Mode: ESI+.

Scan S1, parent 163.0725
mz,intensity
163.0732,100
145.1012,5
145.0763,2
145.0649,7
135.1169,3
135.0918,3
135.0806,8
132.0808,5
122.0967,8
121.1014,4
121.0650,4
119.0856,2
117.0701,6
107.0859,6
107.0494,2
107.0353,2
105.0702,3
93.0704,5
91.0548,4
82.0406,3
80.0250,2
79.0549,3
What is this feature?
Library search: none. Formula: undetermined. Fragments with one fitting formula: 121.0650 C8H9O+, 107.0859 C8H11+, 107.0494 C7H7O+, 107.0353 C4H3N4+, 93.0704 C7H9+. It comes off at 4.4 min.

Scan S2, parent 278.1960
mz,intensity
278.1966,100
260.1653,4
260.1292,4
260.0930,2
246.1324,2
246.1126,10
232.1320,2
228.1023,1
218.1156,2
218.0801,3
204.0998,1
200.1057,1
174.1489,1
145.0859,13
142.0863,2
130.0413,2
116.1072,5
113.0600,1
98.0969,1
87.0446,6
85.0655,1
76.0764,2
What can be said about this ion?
Best ion formula, uncertain: C13H28NO5+. The call may need more than this one scan. Confidence 0.70. It comes off at 4.4 min.
Peak formulas, by exact mass: 278.1966: precursor | 174.1489: C9H20NO2+ | 145.0859: C7H13O3+ | 142.0863: C7H12NO2+ | 116.1072: C6H14NO+ | 113.0600: C6H9O2+ | 98.0969: C6H12N+ | 87.0446: C4H7O2+ | 85.0655: C5H9O+ | 76.0764: C3H10NO+

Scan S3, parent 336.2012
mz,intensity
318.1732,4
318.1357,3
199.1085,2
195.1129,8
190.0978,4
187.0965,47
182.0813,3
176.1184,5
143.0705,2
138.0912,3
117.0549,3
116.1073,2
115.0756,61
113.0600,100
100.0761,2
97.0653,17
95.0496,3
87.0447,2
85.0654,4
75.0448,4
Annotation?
C15H30NO7+; most likely C15H26O7 as [M+NH4]+. No structure assigned. Confidence 0.87. It comes off at 4.4 min.
Peak formulas, by exact mass: 187.0965: C9H15O4+ | 115.0756: C6H11O2+ | 113.0600: C6H9O2+ | 97.0653: C6H9O+ | 85.0654: C5H9O+

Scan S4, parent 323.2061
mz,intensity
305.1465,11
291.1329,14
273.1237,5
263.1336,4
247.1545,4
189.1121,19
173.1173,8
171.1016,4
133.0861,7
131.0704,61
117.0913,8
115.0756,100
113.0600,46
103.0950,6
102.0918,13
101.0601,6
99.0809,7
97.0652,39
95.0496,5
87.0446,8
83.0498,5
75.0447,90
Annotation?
C15H31O7+; most likely C15H30O7 as [M+H]+. No structure assigned. Confidence 0.83. It comes off at 4.5 min.
Peak formulas, by exact mass: 247.1545: C12H23O5+ loss of C3H8O2 | 189.1121: C9H17O4+ | 173.1173: C9H17O3+ | 171.1016: C9H15O3+ | 133.0861: C6H13O3+ | 131.0704: C6H11O3+ | 117.0913: C6H13O2+ | 115.0756: C6H11O2+ | 113.0600: C6H9O2+ | 101.0601: C5H9O2+ | 99.0809: C6H11O+ | 97.0652: C6H9O+ | 95.0496: C6H7O+ | 87.0446: C4H7O2+ | 83.0498: C5H7O+ | 75.0447: C3H7O2+

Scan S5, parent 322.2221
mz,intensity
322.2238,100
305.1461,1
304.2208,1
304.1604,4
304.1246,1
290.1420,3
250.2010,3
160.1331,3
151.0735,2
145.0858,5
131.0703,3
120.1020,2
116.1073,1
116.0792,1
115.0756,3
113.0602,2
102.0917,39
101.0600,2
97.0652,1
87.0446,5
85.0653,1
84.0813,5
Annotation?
Best ion formula, uncertain: C15H32NO6+. Confidence 0.66. It comes off at 4.5 min.
Peak formulas, by exact mass: 322.2238: precursor | 250.2010: C12H28NO4+ loss of C3H4O2 | 160.1331: C8H18NO2+ | 145.0858: C7H13O3+ | 131.0703: C6H11O3+ | 120.1020: C5H14NO2+ | 115.0756: C6H11O2+ | 113.0602: C6H9O2+ | 102.0917: C5H12NO+ | 101.0600: C5H9O2+ | 87.0446: C4H7O2+ | 84.0813: C5H10N+

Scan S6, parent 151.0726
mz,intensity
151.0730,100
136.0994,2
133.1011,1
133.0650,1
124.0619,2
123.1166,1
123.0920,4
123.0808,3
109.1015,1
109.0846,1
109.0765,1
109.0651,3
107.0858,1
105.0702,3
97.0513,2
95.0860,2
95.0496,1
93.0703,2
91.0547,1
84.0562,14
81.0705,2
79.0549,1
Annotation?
Best ion formula, uncertain: C7H12NaO2+. May be an in-source fragment. Confidence 0.85. It comes off at 4.5 min.
Peak formulas, by exact mass: 151.0730: precursor | 109.0651: C7H9O+ loss of H3NaO | 95.0496: C6H7O+ loss of CH5NaO | 93.0703: C7H9+ loss of H3NaO2 | 91.0547: C7H7+ loss of H5NaO2 | 81.0705: C6H9+ loss of CH3NaO2 | 79.0549: C6H7+ loss of CH5NaO2

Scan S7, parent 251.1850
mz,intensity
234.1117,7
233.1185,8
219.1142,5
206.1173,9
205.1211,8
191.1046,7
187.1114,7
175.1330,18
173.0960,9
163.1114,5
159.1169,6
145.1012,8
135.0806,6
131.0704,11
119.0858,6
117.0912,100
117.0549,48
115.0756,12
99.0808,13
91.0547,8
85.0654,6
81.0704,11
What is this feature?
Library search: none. Ranked ion formulas (unconfirmed): C12H27O5+ (56% of fragment height). If right, neutral C12H26O5, [M+H]+. Assuming C12H27O5+: peaks explained: 175.1330 C9H19O3+, 163.1114 C11H15O+, 135.0806 C9H11O+, 131.0704 C6H11O3+, 119.0858 C9H11+, 117.0912 C6H13O2+, 117.0549 C5H9O3+, 115.0756 C6H11O2+, 99.0808 C6H11O+, 91.0547 C7H7+, 85.0654 C5H9O+, 81.0704 C6H9+. It comes off at 4.6 min.

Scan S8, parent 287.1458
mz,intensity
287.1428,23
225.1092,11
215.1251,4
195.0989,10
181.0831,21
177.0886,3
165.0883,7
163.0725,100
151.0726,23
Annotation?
Best ion formula, uncertain: C12H24NaO6+. A better scan would help confirm this. Much of the strong signal is not assigned to this ion. It comes off at 4.6 min.

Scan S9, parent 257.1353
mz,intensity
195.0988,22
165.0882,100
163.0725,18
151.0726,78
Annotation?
Best ion formula, uncertain: C9H17N6O3+. Confidence 0.64. It comes off at 4.6 min.
Candidates for C9H16N6O3 [M+H]+, with the chance of each: COCNc1nc(NCC=O)nc(NCOC)n1 0.11 | N-[4,6-bis(methoxymethylamino)-1,3,5-triazin-2-yl]acetamide, COCNc1nc(NCOC)nc(NC(C)=O)n1 0.05 | not listed 0.84
Peak formulas, by exact mass: 195.0988: C7H11N6O+ loss of C2H6O2 | 165.0882: C6H9N6+ loss of C3H8O3 | 163.0725: C6H7N6+ loss of C3H10O3

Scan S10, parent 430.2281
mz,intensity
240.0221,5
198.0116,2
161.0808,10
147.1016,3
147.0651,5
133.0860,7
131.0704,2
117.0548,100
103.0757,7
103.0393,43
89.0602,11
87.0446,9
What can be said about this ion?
Likely COC(=O)COCCOCCOCCOCCOCCOCCOCC(=O)O (C17H32O11, [M+NH4]+). Class: Carboxylic acids and derivatives. Confidence 0.74. It comes off at 4.6 min.
Candidates for C17H32O11 [M+NH4]+, with the chance of each: COC(=O)COCCOCCOCCOCCOCCOCCOCC(=O)O 0.74 | not listed 0.26
Peak formulas, by exact mass: 161.0808: C7H13O4+ | 147.0651: C6H11O4+ | 133.0860: C6H13O3+ | 117.0548: C5H9O3+ | 103.0757: C5H11O2+ | 103.0393: C4H7O3+ | 89.0602: C4H9O2+ | 87.0446: C4H7O2+

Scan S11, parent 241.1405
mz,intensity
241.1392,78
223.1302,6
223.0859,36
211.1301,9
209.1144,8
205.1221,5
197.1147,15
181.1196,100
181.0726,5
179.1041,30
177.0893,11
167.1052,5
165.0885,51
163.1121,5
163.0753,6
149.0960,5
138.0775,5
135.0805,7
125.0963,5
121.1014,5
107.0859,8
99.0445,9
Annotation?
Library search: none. Formula: undetermined. Losses from the precursor: C2H4O2 to 181.1196. Fragments with one fitting formula: 138.0775 C5H8N5+. It comes off at 4.6 min.

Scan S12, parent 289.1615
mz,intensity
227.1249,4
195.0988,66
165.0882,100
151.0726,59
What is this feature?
Ion formula C10H21N6O4+; adduct and structure open. Class: Organooxygen compounds. Confidence 0.95. It comes off at 4.6 min.
Peak formulas, by exact mass: 227.1249: C8H15N6O2+ loss of C2H6O2 | 195.0988: C7H11N6O+ loss of C3H10O3

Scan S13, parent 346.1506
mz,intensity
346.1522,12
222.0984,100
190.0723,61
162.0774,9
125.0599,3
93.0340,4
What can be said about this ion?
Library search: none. Ranked ion formulas (unconfirmed): C16H20N5O4+ (89% of fragment height); C16H28NO3S2+ (78% of fragment height). If right, neutral C16H19N5O4, [M+H]+. Assuming C16H20N5O4+: fragment formulas: 222.0984 C9H12N5O2+, 190.0723 C8H8N5O+, 162.0774 C7H8N5+, 93.0340 C6H5O+. It comes off at 4.6 min.

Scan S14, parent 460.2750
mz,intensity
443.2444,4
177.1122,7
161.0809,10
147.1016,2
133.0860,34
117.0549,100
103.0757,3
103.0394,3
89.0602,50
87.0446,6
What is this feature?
Likely COC(=O)COCCOCCOCCOCCOCCOCCOCCOCCO (C19H38O11, [M+NH4]+). Class: Carboxylic acids and derivatives. Confidence 0.74. It comes off at 4.7 min.
Candidates for C19H38O11 [M+NH4]+, with the chance of each: COC(=O)COCCOCCOCCOCCOCCOCCOCCOCCO 0.74 | O=C(O)CCOCCOCCOCCOCCOCCOCCOCCOCCO 0.05 | not listed 0.21
Peak formulas, by exact mass: 177.1122: C8H17O4+ | 161.0809: C7H13O4+ | 133.0860: C6H13O3+ | 117.0549: C5H9O3+ | 89.0602: C4H9O2+ | 87.0446: C4H7O2+

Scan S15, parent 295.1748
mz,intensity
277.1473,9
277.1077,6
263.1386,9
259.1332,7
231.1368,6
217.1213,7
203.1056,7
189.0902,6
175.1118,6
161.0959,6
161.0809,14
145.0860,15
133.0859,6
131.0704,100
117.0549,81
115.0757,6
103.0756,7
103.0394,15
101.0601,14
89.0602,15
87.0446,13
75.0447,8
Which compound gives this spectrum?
C13H27O7+; most likely C13H26O7 as [M+H]+. No structure assigned. Confidence 0.84. It comes off at 4.7 min.
Peak formulas, by exact mass: 175.1118: C12H15O+ | 161.0959: C11H13O+ | 161.0809: C7H13O4+ | 145.0860: C7H13O3+ | 133.0859: C6H13O3+ | 131.0704: C6H11O3+ | 117.0549: C5H9O3+ | 115.0757: C6H11O2+ | 103.0756: C5H11O2+ | 103.0394: C4H7O3+ | 101.0601: C5H9O2+ | 89.0602: C4H9O2+ | 87.0446: C4H7O2+ | 75.0447: C3H7O2+

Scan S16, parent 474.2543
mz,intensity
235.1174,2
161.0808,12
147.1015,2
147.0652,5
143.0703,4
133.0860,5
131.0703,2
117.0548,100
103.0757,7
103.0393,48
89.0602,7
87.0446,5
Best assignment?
Likely COC(=O)COCCOCCOCCOCCOCCOCCOCCOCC(=O)O (C19H36O12, [M+NH4]+). Class: Carboxylic acids and derivatives. Confidence 0.72. It comes off at 4.7 min.
Candidates for C19H36O12 [M+NH4]+, with the chance of each: COC(=O)COCCOCCOCCOCCOCCOCCOCCOCC(=O)O 0.72 | not listed 0.28
Peak formulas, by exact mass: 161.0808: C7H13O4+ | 147.0652: C6H11O4+ | 143.0703: C7H11O3+ | 133.0860: C6H13O3+ | 117.0548: C5H9O3+ | 103.0757: C5H11O2+ | 103.0393: C4H7O3+ | 89.0602: C4H9O2+ | 87.0446: C4H7O2+

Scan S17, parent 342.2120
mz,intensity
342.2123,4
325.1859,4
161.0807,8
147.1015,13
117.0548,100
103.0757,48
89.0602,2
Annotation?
Tentatively COCCOCCOCCOCCOCCOCC(=O)OC (C14H28O8, [M+NH4]+). Class: Carboxylic acids and derivatives. Confidence 0.62. It comes off at 4.7 min.
Candidates for C14H28O8 [M+NH4]+, with the chance of each: COCCOCCOCCOCCOCCOCC(=O)OC 0.62 | not listed 0.38
Peak formulas, by exact mass: 342.2123: precursor | 161.0807: C7H13O4+ | 147.1015: C7H15O3+ | 117.0548: C5H9O3+ | 103.0757: C5H11O2+

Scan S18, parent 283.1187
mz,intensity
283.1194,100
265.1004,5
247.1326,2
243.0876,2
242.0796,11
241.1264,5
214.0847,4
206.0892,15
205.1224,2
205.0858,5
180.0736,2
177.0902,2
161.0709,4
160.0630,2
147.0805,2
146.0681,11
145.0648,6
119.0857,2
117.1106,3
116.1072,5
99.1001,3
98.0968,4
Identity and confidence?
Probably not a sample metabolite as such: calcium adduct ion, CaC11H24O4Na+. Confidence 0.53. It comes off at 4.7 min.

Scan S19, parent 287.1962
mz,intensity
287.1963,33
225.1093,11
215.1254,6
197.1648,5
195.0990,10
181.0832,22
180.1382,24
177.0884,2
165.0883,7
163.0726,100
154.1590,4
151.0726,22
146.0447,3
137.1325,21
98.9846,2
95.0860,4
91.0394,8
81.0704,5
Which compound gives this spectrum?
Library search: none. Formula: undetermined. Fragments with one fitting formula: 137.1325 C10H17+, 91.0394 C3H7O3+. It comes off at 4.8 min.

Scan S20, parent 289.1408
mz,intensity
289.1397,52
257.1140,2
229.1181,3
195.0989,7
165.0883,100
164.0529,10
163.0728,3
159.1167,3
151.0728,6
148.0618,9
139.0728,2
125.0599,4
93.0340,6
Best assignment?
Best ion formula, uncertain: C15H22NaO4+. The call may need more than this one scan. Confidence 0.52. It comes off at 4.8 min.
Peak formulas, by exact mass: 289.1397: precursor | 195.0989: C9H16NaO3+ loss of C6H6O | 165.0883: C8H14NaO2+ | 151.0728: C7H12NaO2+ | 93.0340: C6H5O+

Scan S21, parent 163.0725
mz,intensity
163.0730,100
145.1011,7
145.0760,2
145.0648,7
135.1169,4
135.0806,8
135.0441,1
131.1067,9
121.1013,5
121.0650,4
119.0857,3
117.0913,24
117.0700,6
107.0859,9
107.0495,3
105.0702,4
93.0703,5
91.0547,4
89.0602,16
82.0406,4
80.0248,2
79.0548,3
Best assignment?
Best ion formula, uncertain: C6H7N6+. May be an in-source fragment. It comes off at 4.8 min.

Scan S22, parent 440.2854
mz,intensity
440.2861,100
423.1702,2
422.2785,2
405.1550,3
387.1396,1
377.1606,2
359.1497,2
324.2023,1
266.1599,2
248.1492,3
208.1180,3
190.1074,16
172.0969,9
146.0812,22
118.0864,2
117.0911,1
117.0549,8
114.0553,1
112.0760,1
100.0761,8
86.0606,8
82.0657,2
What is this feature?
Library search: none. Ranked ion formulas (unconfirmed): C20H42NO9+ (69% of fragment height). Assuming C20H42NO9+: fragments: 324.2023 C14H30NO7+, 266.1599 C11H24NO6+, 248.1492 C11H22NO5+, 208.1180 C8H18NO5+, 190.1074 C8H16NO4+, 172.0969 C8H14NO3+, 146.0812 C6H12NO3+, 118.0864 C5H12NO2+, 117.0911 C6H13O2+, 117.0549 C5H9O3+, 114.0553 C5H8NO2+, 112.0760 C6H10NO+, 100.0761 C5H10NO+, 86.0606 C4H8NO+, 82.0657 C5H8N+. It comes off at 4.8 min.

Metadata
Source given for the study: environmental samples
Mass spectrometer: Q Exactive
Preparation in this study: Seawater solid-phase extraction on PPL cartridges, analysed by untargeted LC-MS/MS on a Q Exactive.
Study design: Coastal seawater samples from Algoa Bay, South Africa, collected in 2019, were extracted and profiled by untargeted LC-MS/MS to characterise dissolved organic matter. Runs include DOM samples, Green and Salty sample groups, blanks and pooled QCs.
Extract: PPL solid-phase extraction
Material: coastal sea water DOM
Study: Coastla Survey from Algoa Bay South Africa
